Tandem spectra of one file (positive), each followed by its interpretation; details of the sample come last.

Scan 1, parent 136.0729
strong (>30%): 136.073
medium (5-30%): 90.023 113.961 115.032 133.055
Best ion formula, uncertain: C6H11NNaO+. This scan alone may not settle the call. It comes off at 4.9 min.

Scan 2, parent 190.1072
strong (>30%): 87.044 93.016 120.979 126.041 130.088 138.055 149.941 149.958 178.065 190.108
Best ion formula, uncertain: C8H16NO4+. Much of the strong signal is not assigned to this ion. It comes off at 4.8 min.

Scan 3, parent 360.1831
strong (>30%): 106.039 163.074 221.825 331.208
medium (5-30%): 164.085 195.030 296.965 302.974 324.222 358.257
Best ion formula, uncertain: C20H26NO5+. This scan alone may not settle the call. Much of the strong signal is not assigned to this ion. It comes off at 5.0 min.

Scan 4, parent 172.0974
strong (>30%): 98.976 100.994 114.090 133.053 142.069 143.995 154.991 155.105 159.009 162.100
Best ion formula, uncertain: C8H14NO3+. This ion alone may not settle the call. Much of the strong signal is not assigned to this ion. It comes off at 4.9 min.

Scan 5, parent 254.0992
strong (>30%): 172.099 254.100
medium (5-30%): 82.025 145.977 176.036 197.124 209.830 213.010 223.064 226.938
Best ion formula, uncertain: C10H17NNaO5+. This scan alone may not settle the call. Much of the strong signal is not assigned to this ion. It comes off at 4.8 min.

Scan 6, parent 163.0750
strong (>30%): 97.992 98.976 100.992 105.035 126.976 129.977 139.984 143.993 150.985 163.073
Best ion formula, uncertain: C10H11O2+. This scan alone may not settle the call. Much of the strong signal is not assigned to this ion. It comes off at 5.0 min.

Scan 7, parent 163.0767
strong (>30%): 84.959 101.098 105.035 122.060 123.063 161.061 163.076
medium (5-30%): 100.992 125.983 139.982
Composition C10H11O2+; not identified further. This scan alone may not settle the call. It comes off at 4.7 min.

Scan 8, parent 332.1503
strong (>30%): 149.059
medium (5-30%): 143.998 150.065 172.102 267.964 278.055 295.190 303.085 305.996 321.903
Best ion formula, uncertain: C18H22NO5+. Much of the strong signal is not assigned to this ion. It comes off at 4.6 min.

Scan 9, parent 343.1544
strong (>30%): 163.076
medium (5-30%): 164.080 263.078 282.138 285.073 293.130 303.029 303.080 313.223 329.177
Best ion formula, uncertain: C20H23O5+. Much of the strong signal is not assigned to this ion. It comes off at 4.9 min.

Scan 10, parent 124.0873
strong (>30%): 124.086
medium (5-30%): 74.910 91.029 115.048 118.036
Composition C6H10N3+; not identified further. This scan alone may not settle the call. It comes off at 5.0 min.

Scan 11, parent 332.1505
strong (>30%): 149.061 [C9H9O2+]
medium (5-30%): 105.046 150.060 163.076 [C10H11O2+] 187.012 233.075 289.124 293.947 302.209 311.024
Best ion formula, uncertain: C18H22NO5+. Estimated probability 0.57. It comes off at 4.7 min.

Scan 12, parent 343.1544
strong (>30%): 163.076 [C10H11O2+]
medium (5-30%): 105.034 [C7H5O+] 164.075 205.045 215.034 [C12H7O4+] 243.003 275.967 324.109 341.274 341.321
Tentatively Di(propylene glycol) dibenzoate, CC(COCC(C)OC(=O)c1ccccc1)OC(=O)c1ccccc1 (C20H22O5, [M+H]+). Estimated probability 0.61. It comes off at 5.0 min.
Candidates for C20H22O5 [M+H]+, with the chance of each: Di(propylene glycol) dibenzoate, CC(COCC(C)OC(=O)c1ccccc1)OC(=O)c1ccccc1 0.61; 2-(2-benzoyloxypropoxy)propyl benzoate, CC(COC(=O)c1ccccc1)OCC(C)OC(=O)c1ccccc1 0.11; 2-(1-benzoyloxypropan-2-yloxy)propyl benzoate, CC(COC(=O)c1ccccc1)OC(C)COC(=O)c1ccccc1 0.03; other 0.25

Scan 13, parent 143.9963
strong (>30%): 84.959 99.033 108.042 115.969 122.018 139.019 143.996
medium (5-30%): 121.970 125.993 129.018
Reads as inorganic or metal-containing ion. This scan alone may not settle the call. Estimated probability 0.59. It comes off at 4.8 min.

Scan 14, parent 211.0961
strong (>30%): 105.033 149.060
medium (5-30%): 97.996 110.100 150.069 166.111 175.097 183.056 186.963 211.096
Best ion formula, uncertain: C11H15O4+. This scan alone may not settle the call. It comes off at 4.7 min.

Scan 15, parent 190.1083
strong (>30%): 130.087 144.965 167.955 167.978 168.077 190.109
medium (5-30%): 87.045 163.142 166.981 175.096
Best ion formula, uncertain: C8H16NO4+. This scan alone may not settle the call. Much of the strong signal is not assigned to this ion. It comes off at 4.8 min.

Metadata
Source: Homo sapiens
Acquired on: maXis (Bruker Daltonics maXis series)
Preparation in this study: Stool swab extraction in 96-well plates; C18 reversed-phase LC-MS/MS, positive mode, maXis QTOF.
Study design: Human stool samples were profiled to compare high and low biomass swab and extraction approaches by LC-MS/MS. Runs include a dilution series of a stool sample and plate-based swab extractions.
Material: human stool
Title: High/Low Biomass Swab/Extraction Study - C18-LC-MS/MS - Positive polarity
Tags: HighBiomass, LowBiomass
